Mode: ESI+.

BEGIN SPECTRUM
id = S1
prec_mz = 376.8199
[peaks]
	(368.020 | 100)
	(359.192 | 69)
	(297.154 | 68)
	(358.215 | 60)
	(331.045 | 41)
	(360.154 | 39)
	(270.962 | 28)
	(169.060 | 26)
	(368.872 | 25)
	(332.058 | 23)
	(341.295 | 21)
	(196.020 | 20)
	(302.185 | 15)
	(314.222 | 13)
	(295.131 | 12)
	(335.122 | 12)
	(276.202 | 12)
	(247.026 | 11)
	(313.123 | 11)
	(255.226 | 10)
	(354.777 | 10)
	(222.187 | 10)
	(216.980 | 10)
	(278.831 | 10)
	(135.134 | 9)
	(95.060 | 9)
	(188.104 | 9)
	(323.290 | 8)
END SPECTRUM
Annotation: By mass alone: 169.060 C7H9N2O3+, 95.060 C5H7N2+. Retention time: 2.6 min.

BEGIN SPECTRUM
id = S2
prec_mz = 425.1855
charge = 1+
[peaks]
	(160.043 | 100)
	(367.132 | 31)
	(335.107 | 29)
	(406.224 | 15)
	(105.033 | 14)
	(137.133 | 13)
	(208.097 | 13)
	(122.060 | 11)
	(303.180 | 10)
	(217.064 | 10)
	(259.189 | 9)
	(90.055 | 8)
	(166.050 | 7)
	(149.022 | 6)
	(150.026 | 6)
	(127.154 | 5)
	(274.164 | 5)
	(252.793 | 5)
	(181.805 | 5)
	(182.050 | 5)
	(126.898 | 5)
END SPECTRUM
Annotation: By mass alone: 137.133 C10H17+, 122.060 C7H8NO+, 90.055 C3H8NO2+. Candidate ion formulas, none certain: C19H29N4O5S+ 0.08. Retention time: 2.7 min.

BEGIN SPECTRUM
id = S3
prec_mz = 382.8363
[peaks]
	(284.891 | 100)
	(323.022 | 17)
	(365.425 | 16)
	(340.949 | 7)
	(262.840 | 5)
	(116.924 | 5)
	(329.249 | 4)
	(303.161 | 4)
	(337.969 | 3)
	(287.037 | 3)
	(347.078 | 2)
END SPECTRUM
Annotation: Likely inorganic or metal-containing ion. This scan alone may not settle the call. Retention time: 2.5 min.

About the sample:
Sample origin: Homo sapiens
Acquired on: LTQ Orbitrap Velos
Treatment: icMERS-CoV infection
Method: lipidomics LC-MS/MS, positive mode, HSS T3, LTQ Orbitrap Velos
Time: 36 h
Material: primary lung fibroblasts
Study: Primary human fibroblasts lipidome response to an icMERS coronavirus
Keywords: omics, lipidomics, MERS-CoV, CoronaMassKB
